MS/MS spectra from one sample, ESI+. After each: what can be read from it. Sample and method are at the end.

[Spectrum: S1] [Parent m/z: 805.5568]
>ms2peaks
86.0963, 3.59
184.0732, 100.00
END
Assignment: Probably PC 38:7, C46H78NO8P, as [M+H]+. What was isolated is the M+1 isotope of that ion. It comes off at 9.1 min. Energy setting: 30.

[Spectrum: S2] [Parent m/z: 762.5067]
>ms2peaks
81.0698, 43.75 C6H9+
184.0725, 86.18 C5H15NO4P+
337.2752, 56.49 C24H35N+•
581.6622, 42.16
621.4868, 100.00 C41H65O4+
END
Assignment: Tentative composition C43H73NO8P+. Class: Glycerophospholipids. The spectrum may be mixed. It comes off at 9.1 min. Energy setting: 30.

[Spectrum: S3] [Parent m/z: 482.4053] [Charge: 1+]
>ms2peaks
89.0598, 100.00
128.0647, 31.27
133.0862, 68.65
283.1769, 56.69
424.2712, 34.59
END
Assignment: Likely formula C25H52O7 ([M+NH4]+, ion C25H56NO7+). Class: Organooxygen compounds. A better scan would help confirm this. It comes off at 9.1 min. Energy setting: 30.
Candidates for C25H52O7 [M+NH4]+, with the chance of each: CCCCCCCCCCCCCOCCOCCOCCOCCOCCOCCO, p=25%; CCCCCCCCCCCC(C)OCCOCCOCCOCCOCCOCCO (in silico), p=5%; something else, p=70%

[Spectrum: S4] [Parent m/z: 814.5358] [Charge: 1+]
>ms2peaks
86.0964, 29.10 C5H12N+
146.9817, 88.72 C2H5NaO4P+
184.0731, 58.06
202.1069, 7.64 C9H16NO4+
216.1232, 8.84 C10H18NO4+
340.8209, 6.49
522.6854, 6.75
611.5053, 14.16 C43H65NO+•
632.4765, 8.81 C36H68NNaO4P+
633.4850, 100.00
757.4745, 35.47 C42H71NaO8P+ (C3H7N lost)
END
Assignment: Likely formula C45H78NO8P ([M+Na]+, ion C45H78NNaO8P+). A better scan would help confirm this. It comes off at 9.1 min. Energy setting: 30.

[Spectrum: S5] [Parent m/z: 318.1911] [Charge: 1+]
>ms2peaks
97.0651, 66.31 C6H9O+
99.0439, 100.00 C5H7O2+
101.0597, 41.19 C5H9O2+
113.0596, 62.40 C6H9O2+
END
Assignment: Tentative composition C15H28NO6+. It comes off at 9.1 min. Energy setting: 30.

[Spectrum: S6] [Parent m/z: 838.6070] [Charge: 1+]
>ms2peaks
121.0818, 6.16
146.9814, 8.11
184.0731, 100.00 C5H15NO4P+
337.1251, 7.14
542.0827, 7.34
657.4843, 10.35
END
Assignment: Tentative composition C46H85N3O8P+. Another ion of the same compound would help confirm this. It comes off at 9.1 min. Energy setting: 30.

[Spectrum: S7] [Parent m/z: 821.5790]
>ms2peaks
85.9752, 4.79
86.0966, 7.01 C5H12N+
125.0002, 4.05 C2H6O4P+
171.8444, 4.36
184.0733, 100.00 C5H15NO4P+
185.0764, 28.37
186.0784, 14.22
206.2060, 4.61
469.7104, 4.51
END
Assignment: Tentatively the lipid PC 38:7 (C46H78NO8P, [M+NH4]+). Another ion of the same compound would help confirm this. It comes off at 9.0 min. Energy setting: 30.

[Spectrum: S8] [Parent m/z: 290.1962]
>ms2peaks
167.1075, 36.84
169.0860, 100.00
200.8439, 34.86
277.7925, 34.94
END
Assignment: Tentative composition C14H28NO5+. A better scan would help confirm this. Much of the strong signal is not assigned to this ion. The spectrum may be mixed. It comes off at 9.1 min. Energy setting: 30.

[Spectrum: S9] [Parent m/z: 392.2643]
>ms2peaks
57.0698, 16.71 C4H9+
71.0856, 17.55 C5H11+
88.1119, 8.31 C5H14N+
149.0228, 100.00 C8H5O3+
150.0267, 40.77
167.0345, 11.98 C8H7O4+
281.2234, 5.47
END
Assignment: Tentative composition C19H38NO7+. Another ion of the same compound would help confirm this. The spectrum may be mixed. It comes off at 9.1 min. Energy setting: 30.

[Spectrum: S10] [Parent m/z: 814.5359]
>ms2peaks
86.0964, 4.14 C5H12N+
146.9810, 9.20 C2H5NaO4P+
184.0517, 3.41
184.0731, 100.00
631.4670, 14.44
755.4651, 6.41
756.5556, 4.95
END
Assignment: Tentative composition C45H78NNaO8P+. Class: Glycerophospholipids. The spectrum may be mixed. It comes off at 9.2 min. Energy setting: 30.

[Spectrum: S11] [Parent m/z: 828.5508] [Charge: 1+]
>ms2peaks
107.0856, 2.98
146.9817, 66.16 C2H5NaO4P+
184.0733, 38.82
185.0768, 5.08
491.2526, 2.31
623.5027, 13.78 C41H67O4+
645.3467, 3.38
645.4854, 100.00
646.4893, 10.60
769.4761, 24.84 C43H71NaO8P+ (C3H9N lost)
770.4903, 2.67
828.5483, 17.13 C46H80NNaO8P+ (precursor)
END
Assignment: Tentatively the lipid PC 38:6 (C46H80NO8P, [M+Na]+). It comes off at 9.1 min. Energy setting: 30.

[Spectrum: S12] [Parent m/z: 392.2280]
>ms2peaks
57.0698, 8.00 C4H9+
63.9312, 5.98
71.0856, 16.47 C5H11+
79.8948, 7.53
88.1117, 12.01
149.0231, 100.00 C8H5O3+
150.0266, 35.91
167.0343, 7.51 C8H7O4+
END
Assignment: Tentative composition C18H34NO8+. The call may need more than this one scan. The spectrum may be mixed. It comes off at 9.0 min. Energy setting: 30.

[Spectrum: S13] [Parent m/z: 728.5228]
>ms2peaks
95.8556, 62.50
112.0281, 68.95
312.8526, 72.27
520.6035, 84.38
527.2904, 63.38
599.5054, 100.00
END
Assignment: Tentative composition C40H75NO8P+. A better scan would help confirm this. Much of the strong signal is not assigned to this ion. It comes off at 9.1 min. Energy setting: 30.

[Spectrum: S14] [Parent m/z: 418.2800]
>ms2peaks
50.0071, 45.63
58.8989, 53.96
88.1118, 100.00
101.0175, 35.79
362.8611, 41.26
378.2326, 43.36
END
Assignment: Tentative composition C21H40NO7+. A better scan would help confirm this. Much of the strong signal is not assigned to this ion. The spectrum may be mixed. It comes off at 9.1 min. Energy setting: 30.

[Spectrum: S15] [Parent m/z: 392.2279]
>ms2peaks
57.0699, 12.38 C4H9+
71.0853, 13.43 C5H11+
97.0647, 5.84 C6H9O+
113.0596, 6.72 C6H9O2+
149.0231, 100.00 C8H5O3+
150.0265, 36.38
167.0343, 11.53 C8H7O4+
389.6591, 5.03
END
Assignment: Tentative composition C18H34NO8+. The call may need more than this one scan. The spectrum may be mixed. It comes off at 9.1 min. Energy setting: 30.

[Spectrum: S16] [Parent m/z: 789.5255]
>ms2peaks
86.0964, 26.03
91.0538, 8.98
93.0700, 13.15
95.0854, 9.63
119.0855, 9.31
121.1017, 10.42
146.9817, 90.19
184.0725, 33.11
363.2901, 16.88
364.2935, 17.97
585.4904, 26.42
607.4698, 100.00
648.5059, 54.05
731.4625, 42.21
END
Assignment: The ion is C45H75NO8P+. Class: Glycerophospholipids. What was isolated is the M+1 isotope of that ion. It comes off at 9.1 min. Energy setting: 30.

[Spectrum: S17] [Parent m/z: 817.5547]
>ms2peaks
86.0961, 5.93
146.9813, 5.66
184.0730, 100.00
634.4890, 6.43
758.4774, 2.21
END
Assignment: Tentative composition C45H80NNaO8P+. Class: Glycerophospholipids. What was isolated is the M+1 isotope of that ion. It comes off at 9.1 min. Energy setting: 30.

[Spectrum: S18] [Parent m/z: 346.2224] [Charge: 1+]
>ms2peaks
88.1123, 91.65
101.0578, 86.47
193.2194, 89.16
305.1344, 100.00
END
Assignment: Tentative composition C17H32NO6+. A better scan would help confirm this. Much of the strong signal is not assigned to this ion. It comes off at 9.1 min. Energy setting: 30.

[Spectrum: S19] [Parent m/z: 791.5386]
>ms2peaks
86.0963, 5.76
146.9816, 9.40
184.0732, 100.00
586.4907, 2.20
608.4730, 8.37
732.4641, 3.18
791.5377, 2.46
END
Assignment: Tentative composition C43H78NNaO8P+. Class: Glycerophospholipids. What was isolated is the M+1 isotope of that ion. It comes off at 9.1 min. Energy setting: 30.

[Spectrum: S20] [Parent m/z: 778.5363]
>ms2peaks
86.0962, 20.09 C5H12N+
95.0855, 10.97 C7H11+
121.1014, 4.96 C9H13+
146.9817, 100.00 C2H5NaO4P+
170.0579, 14.93
184.0735, 25.73
325.2730, 23.60 C20H37O3+
573.4868, 26.39 C37H65O4+
595.4698, 83.59
595.5884, 5.93
596.4717, 6.53
609.4850, 27.17
719.4626, 35.03 C39H69NaO8P+ (C3H9N lost)
778.5354, 24.52 C42H78NNaO8P+ (precursor)
END
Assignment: Likely formula C42H78NO8P ([M+Na]+, ion C42H78NNaO8P+). A better scan would help confirm this. It comes off at 9.1 min. Energy setting: 30.

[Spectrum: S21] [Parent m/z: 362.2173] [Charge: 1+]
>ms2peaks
97.0647, 100.00 C6H9O+
99.0436, 76.22 C5H7O2+
113.0594, 67.97 C6H9O2+
178.9063, 51.07
192.0956, 48.73
END
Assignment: Tentative composition C17H32NO7+. A better scan would help confirm this. It comes off at 9.1 min. Energy setting: 30.
Candidates for C17H28O7 [M+NH4]+, with the chance of each: [6-oxo-6-(2-prop-2-enoyloxyethoxy)hexyl] 6-hydroxyhexanoate, C=CC(=O)OCCOC(=O)CCCCCOC(=O)CCCCCO, p=19%; something else, p=81%

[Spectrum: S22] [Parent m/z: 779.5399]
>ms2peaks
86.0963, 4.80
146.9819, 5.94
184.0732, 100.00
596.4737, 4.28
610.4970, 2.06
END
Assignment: Tentative composition C42H78NNaO8P+. Class: Glycerophospholipids. What was isolated is the M+1 isotope of that ion. It comes off at 9.1 min. Energy setting: 30.

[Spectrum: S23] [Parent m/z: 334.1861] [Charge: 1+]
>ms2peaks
95.0852, 36.18 C7H11+
97.0649, 88.87 C6H9O+
101.0594, 49.34 C5H9O2+
113.0596, 100.00 C6H9O2+
121.0674, 32.86
131.0700, 47.68 C6H11O3+
END
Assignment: Likely formula C15H24O7 ([M+NH4]+, ion C15H28NO7+). It comes off at 9.0 min. Energy setting: 30.

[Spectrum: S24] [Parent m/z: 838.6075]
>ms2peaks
178.8088, 2.91
184.0523, 4.40
184.0731, 100.00 C5H15NO4P+
379.8106, 2.85
449.9713, 2.94
780.5544, 5.10 C44H79NO8P+ (C2H6N2 lost)
END
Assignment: Tentative composition C46H85N3O8P+. Another ion of the same compound would help confirm this. It comes off at 9.1 min. Energy setting: 30.

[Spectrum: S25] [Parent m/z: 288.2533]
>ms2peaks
86.9812, 24.15
88.0754, 38.92 C4H10NO+
106.0862, 100.00 C4H12NO2+
123.0802, 27.59 C8H11O+
184.2314, 23.43
END
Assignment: Tentatively Lauryl diethanolamide, CCCCCCCCCCCC(=O)N(CCO)CCO or a related isomer (C16H33NO3, [M+H]+). The spectrum may be mixed. It comes off at 9.1 min. Energy setting: 30.
Candidates for C16H33NO3 [M+H]+, with the chance of each: Lauryl diethanolamide, CCCCCCCCCCCC(=O)N(CCO)CCO, p=32%; something else, p=68%

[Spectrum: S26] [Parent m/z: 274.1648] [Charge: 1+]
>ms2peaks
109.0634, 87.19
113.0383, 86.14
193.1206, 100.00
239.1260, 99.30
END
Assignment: Tentative composition C13H24NO5+. A better scan would help confirm this. It comes off at 9.1 min. Energy setting: 30.

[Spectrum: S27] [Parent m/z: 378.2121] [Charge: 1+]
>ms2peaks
57.0335, 65.14 C3H5O+
97.0645, 97.66 C6H9O+
99.0438, 100.00 C5H7O2+
201.0319, 52.15
END
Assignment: Likely formula C17H28O8 ([M+NH4]+, ion C17H32NO8+). A better scan would help confirm this. It comes off at 9.1 min. Energy setting: 30.
Candidates for C17H28O8 [M+NH4]+, with the chance of each: C(OCC(COCC1CO1)(COCC1CO1)COCC1CO1)C1CO1, p=34%; CCC(=O)OCC(COC(=O)CC)(COC(=O)CC)COC(=O)CC, p=5%; something else, p=61%

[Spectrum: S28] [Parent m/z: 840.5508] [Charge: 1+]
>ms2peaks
127.0425, 6.99
146.9818, 56.20 C2H5NaO4P+
184.0732, 79.49
189.9445, 9.20
635.5026, 8.19 C42H67O4+
657.4838, 100.00
658.4937, 21.62
666.5536, 6.52
781.4788, 22.52
840.5613, 13.93
END
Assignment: Tentative composition C47H80NNaO8P+. Class: Glycerophospholipids. It comes off at 9.0 min. Energy setting: 30.

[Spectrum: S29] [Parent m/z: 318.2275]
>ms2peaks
97.0646, 57.37 C6H9O+
99.0440, 100.00 C5H7O2+
101.0592, 45.14 C5H9O2+
110.1451, 35.82
115.0751, 46.31 C6H11O2+
116.8686, 28.42
127.8614, 34.72
END
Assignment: Tentative composition C16H32NO5+. A better scan would help confirm this. The spectrum may be mixed. It comes off at 9.1 min. Energy setting: 30.

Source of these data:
MS platform: Thermo Orbitrap ID-X Tribrid
Method: positive mode lipidomics, C18
Run type: pooled QC
Sample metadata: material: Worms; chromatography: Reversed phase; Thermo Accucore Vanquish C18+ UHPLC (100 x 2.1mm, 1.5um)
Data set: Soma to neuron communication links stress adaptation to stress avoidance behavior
